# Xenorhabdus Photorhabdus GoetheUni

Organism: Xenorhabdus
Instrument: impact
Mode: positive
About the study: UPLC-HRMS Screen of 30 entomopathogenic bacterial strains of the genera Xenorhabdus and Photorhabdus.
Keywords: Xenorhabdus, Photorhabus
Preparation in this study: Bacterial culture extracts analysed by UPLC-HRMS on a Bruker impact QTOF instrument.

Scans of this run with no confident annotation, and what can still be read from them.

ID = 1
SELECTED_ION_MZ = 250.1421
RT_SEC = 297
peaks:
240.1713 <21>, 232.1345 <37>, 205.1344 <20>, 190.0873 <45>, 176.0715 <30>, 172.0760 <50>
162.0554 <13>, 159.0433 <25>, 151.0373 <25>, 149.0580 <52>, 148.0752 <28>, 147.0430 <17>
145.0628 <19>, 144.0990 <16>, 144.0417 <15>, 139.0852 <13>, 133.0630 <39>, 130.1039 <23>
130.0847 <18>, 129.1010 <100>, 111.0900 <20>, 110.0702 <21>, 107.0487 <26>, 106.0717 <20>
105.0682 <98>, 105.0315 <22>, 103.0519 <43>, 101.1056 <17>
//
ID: Best ion formula, uncertain: C14H20NO3+. Estimated probability 0.83.
Peak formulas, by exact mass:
- 103.0519: C8H7+
- 105.0315: C7H5O+
- 105.0682: C8H9+
- 107.0487: C7H7O+
- 130.0847: C6H12NO2+
- 133.0630: C9H9O+
- 144.0990: C7H14NO2+
- 145.0628: C10H9O+
- 147.0430: C9H7O2+
- 148.0752: C9H10NO+
- 149.0580: C9H9O2+
- 151.0373: C8H7O3+
- 172.0760: C11H10NO+

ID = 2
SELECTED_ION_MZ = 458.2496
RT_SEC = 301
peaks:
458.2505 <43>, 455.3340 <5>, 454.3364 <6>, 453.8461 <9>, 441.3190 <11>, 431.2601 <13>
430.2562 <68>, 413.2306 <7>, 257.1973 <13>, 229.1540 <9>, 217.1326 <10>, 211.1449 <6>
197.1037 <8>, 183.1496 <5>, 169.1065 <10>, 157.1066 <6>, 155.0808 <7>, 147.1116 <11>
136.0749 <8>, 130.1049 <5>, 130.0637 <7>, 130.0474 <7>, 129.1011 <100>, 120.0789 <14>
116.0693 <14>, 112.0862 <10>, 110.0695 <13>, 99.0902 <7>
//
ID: Best ion formula, uncertain: C22H32N7O4+. A better scan would help confirm this. Estimated probability 0.70.
Peak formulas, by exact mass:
- 99.0902: C5H11N2+
- 110.0695: C5H8N3+
- 112.0862: C5H10N3+
- 116.0693: C5H10NO2+
- 120.0789: C8H10N+
- 129.1011: C6H13N2O+
- 130.0637: C9H8N+
- 136.0749: C8H10NO+
- 147.1116: C6H15N2O2+
- 155.0808: C7H11N2O2+
- 157.1066: C6H13N4O+
- 169.1065: C7H13N4O+
- 197.1037: C13H13N2+
- 211.1449: C16H19+
- 217.1326: C13H17N2O+
- 430.2562: C21H32N7O3+
- 458.2505: C22H32N7O4+ (precursor)

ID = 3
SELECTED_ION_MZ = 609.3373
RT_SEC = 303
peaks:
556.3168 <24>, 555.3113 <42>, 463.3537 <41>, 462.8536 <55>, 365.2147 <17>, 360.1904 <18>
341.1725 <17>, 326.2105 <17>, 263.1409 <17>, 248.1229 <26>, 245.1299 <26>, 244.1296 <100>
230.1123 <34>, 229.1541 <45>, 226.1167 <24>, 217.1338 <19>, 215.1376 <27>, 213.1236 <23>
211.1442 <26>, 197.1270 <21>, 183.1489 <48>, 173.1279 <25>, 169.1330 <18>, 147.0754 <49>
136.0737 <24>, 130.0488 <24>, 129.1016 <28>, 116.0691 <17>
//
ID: By mass alone: 116.0691 C5H10NO2+.

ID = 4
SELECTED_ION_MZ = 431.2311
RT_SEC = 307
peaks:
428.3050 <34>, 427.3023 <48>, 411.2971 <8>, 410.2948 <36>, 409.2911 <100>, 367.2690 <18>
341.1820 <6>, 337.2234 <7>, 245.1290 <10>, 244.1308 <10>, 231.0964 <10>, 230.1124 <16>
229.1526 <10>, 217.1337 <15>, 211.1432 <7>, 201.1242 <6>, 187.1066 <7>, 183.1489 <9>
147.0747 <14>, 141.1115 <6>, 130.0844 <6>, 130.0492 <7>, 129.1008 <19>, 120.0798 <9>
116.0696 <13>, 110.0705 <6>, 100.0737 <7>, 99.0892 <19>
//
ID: By mass alone: 116.0696 C5H10NO2+, 99.0892 C5H11N2+.

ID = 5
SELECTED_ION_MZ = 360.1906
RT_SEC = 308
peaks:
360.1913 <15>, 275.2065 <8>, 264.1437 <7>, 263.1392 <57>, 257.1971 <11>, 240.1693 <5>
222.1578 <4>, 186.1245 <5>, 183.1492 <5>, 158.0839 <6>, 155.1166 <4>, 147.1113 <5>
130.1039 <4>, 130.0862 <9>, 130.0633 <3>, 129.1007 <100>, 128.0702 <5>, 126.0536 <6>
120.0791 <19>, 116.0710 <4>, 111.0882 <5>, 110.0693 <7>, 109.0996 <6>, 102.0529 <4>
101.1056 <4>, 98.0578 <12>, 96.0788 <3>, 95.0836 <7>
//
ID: Ion C19H26N3O4+, likely [M+H]+ of C19H25N3O4; structure open. A better scan would help confirm this. Estimated probability 0.70.
Structure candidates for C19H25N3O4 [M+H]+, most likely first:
- Pro-Pro-Phe, O=C(O)C(Cc1ccccc1)NC(=O)C1CCCN1C(=O)C1CCCN1 (25%)
- Pro-Phe-Pro, O=C(NC(Cc1ccccc1)C(=O)N1CCCC1C(=O)O)C1CCCN1 (6%)
- Phe-Pro-Pro, NC(Cc1ccccc1)C(=O)N1CCCC1C(=O)N1CCCC1C(=O)O (4%)
- not listed (65%)
Peak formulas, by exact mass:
- 95.0836: C7H11+
- 98.0578: C5H8NO+
- 102.0529: C4H8NO2+
- 109.0996: C8H13+
- 110.0693: C5H8N3+
- 120.0791: C8H10N+
- 126.0536: C6H8NO2+
- 128.0702: C6H10NO2+
- 129.1007: C6H13N2O+
- 130.0862: C6H12NO2+
- 147.1113: C6H15N2O2+
- 183.1492: C10H19N2O+
- 186.1245: C13H16N+
- 240.1693: C12H22N3O2+
- 257.1971: C17H25N2+
- 360.1913: C19H26N3O4+ (precursor)

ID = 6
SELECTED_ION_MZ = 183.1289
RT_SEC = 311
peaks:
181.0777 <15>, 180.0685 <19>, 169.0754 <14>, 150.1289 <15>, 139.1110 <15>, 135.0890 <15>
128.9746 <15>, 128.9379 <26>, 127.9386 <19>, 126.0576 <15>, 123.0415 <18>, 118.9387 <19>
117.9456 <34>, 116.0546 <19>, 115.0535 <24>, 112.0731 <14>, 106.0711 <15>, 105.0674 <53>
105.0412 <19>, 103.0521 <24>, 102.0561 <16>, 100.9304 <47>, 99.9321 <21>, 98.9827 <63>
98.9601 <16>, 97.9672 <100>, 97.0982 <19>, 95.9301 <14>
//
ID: No annotation.

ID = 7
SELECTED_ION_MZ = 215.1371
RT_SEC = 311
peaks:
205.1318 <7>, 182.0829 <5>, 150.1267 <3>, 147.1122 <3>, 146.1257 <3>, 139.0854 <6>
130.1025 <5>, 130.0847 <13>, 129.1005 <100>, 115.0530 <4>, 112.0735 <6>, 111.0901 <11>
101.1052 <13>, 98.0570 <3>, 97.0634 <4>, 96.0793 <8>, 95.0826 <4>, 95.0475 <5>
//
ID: By mass alone: 101.1052 C5H13N2+. Ranked ion formulas (unconfirmed): C10H19N2O3+ (score 0.27, explains 73%).

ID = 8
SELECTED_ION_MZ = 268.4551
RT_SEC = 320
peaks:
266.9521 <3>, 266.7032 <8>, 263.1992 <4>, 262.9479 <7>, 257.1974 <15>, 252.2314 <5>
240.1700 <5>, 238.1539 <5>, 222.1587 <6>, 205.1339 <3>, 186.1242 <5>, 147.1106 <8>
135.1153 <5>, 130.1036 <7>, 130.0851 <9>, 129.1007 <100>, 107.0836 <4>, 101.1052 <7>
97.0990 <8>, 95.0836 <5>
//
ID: Not annotated.

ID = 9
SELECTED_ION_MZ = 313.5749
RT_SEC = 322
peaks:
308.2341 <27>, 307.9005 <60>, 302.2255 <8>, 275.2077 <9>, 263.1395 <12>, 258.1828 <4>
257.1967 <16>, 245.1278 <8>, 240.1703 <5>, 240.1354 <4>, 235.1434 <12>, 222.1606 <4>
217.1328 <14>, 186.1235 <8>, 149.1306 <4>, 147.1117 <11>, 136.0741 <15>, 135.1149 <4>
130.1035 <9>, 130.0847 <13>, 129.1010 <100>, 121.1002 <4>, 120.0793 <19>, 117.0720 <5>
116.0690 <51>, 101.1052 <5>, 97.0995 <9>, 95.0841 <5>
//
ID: By mass alone: 101.1052 C5H13N2+, 97.0995 C7H13+.

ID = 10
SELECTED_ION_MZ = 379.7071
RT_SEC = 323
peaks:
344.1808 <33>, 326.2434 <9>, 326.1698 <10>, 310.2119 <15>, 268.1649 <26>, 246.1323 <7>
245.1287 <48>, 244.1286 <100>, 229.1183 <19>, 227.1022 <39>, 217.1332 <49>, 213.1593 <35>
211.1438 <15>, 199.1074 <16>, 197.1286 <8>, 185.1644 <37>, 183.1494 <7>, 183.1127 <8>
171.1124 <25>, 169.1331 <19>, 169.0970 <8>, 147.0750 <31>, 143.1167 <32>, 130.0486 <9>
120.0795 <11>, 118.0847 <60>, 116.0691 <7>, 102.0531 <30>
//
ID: By mass alone: 118.0847 C5H12NO2+, 116.0691 C5H10NO2+, 102.0531 C4H8NO2+.

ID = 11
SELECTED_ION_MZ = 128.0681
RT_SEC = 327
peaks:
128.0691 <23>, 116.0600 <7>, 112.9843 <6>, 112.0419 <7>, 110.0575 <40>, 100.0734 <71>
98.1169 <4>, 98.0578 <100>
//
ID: Ion C6H10NO2+, likely [M+H]+ of C6H9NO2; structure open. Estimated probability 0.82.
Peak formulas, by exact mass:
- 98.0578: C5H8NO+
- 100.0734: C5H10NO+
- 110.0575: C6H8NO+
- 128.0691: C6H10NO2+ (precursor)

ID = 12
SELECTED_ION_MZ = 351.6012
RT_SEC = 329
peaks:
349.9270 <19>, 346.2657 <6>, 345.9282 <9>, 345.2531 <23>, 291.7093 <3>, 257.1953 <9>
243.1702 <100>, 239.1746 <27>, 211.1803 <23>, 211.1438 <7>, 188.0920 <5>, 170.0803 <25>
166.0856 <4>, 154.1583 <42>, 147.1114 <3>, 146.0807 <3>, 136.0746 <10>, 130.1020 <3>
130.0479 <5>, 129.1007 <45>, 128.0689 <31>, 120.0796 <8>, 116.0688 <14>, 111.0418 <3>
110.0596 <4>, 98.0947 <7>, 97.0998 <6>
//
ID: By mass alone: 116.0688 C5H10NO2+, 98.0947 C6H12N+, 97.0998 C7H13+.

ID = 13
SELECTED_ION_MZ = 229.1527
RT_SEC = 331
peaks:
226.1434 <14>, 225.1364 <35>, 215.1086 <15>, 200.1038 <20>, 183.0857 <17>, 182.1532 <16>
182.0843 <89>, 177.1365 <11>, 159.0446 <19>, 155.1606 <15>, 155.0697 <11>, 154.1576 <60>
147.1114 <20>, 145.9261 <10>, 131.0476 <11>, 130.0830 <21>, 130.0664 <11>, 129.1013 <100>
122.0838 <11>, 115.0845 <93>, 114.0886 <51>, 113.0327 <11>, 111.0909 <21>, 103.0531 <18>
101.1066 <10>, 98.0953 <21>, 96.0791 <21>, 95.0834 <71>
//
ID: Ion formula C11H21N2O3+; adduct and structure open. A better scan would help confirm this. Estimated probability 0.92.
Peak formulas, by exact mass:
- 95.0834: C7H11+
- 96.0791: C6H10N+
- 98.0953: C6H12N+
- 101.1066: C5H13N2+
- 103.0531: C8H7+
- 111.0909: C6H11N2+
- 113.0327: C4H5N2O2+
- 114.0886: C6H12NO+
- 115.0845: C5H11N2O+
- 129.1013: C6H13N2O+
- 147.1114: C6H15N2O2+
- 154.1576: C10H20N+
- 155.0697: C8H11O3+

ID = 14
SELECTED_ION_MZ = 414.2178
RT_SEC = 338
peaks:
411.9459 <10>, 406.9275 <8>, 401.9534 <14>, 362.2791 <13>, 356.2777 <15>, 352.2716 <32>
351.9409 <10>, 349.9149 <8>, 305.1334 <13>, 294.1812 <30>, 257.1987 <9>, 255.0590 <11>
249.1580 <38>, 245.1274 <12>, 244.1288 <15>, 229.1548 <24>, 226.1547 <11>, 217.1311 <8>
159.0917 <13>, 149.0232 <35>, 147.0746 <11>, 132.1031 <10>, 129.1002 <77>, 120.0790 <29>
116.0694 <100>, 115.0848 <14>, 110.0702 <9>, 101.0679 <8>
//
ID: By mass alone: 116.0694 C5H10NO2+, 115.0848 C5H11N2O+. Ranked ion formulas (unconfirmed): C23H32N3O2S+ (score 0.12, explains 75%).

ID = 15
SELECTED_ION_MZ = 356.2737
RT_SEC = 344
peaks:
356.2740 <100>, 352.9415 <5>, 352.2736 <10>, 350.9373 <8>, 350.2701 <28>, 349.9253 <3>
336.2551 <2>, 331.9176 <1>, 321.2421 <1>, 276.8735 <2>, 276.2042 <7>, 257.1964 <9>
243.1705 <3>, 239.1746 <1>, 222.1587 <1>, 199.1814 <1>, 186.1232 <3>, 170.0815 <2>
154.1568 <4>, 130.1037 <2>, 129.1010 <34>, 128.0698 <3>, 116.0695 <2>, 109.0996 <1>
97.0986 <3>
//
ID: By mass alone: 154.1568 C10H20N+, 116.0695 C5H10NO2+, 97.0986 C7H13+.

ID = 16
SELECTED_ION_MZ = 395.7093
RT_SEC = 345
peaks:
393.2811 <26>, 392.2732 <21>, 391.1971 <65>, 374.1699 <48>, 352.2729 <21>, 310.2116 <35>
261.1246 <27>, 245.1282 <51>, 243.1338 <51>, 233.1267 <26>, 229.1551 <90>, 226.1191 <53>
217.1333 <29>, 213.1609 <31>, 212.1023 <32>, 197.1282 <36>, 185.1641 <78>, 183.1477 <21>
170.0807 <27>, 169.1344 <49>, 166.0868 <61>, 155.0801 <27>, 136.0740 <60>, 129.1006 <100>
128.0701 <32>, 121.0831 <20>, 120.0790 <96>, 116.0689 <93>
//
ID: By mass alone: 116.0689 C5H10NO2+.

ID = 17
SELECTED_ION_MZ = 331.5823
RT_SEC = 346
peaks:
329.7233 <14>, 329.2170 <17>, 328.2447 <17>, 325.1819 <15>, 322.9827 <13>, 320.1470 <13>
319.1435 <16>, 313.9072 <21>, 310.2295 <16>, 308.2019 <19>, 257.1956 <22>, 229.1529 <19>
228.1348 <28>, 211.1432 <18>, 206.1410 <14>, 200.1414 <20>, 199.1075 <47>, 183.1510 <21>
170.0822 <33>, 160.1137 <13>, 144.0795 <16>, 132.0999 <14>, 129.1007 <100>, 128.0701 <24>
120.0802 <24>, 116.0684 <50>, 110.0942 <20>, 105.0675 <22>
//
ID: By mass alone: 120.0802 C8H10N+, 116.0684 C5H10NO2+.

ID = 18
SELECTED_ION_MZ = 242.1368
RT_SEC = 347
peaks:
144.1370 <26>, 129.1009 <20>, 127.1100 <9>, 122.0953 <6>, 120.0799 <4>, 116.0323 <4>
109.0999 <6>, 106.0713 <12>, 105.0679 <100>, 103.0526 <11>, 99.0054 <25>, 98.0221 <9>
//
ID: Ion C12H20NO4+, likely [M+H]+ of C12H19NO4; structure open. Estimated probability 0.71.
Peak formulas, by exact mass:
- 98.0221: C4H4NO2+
- 99.0054: C4H3O3+
- 103.0526: C8H7+
- 105.0679: C8H9+
- 109.0999: C8H13+
- 116.0323: C4H6NO3+
- 122.0953: C8H12N+
- 127.1100: C8H15O+
- 144.1370: C8H18NO+

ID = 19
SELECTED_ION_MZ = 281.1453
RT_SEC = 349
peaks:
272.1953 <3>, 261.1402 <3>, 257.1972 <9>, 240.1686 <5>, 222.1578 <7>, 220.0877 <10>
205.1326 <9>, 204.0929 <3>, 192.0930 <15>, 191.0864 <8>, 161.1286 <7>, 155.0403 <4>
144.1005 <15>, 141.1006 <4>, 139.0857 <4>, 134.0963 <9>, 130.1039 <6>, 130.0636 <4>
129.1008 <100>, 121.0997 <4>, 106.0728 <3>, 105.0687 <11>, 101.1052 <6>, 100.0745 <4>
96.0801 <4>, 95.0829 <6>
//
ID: Ion C12H22N2NaO4+, likely [M+Na]+ of C12H22N2O4; structure open. Another ion of the same compound would help confirm this. Estimated probability 0.80.
Peak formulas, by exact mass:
- 96.0801: C6H10N+
- 101.1052: C5H13N2+
- 105.0687: C8H9+
- 129.1008: C6H13N2O+
- 134.0963: C9H12N+
- 144.1005: C7H14NO2+
- 155.0403: C4H8N2NaO3+
- 205.1326: C12H17N2O+
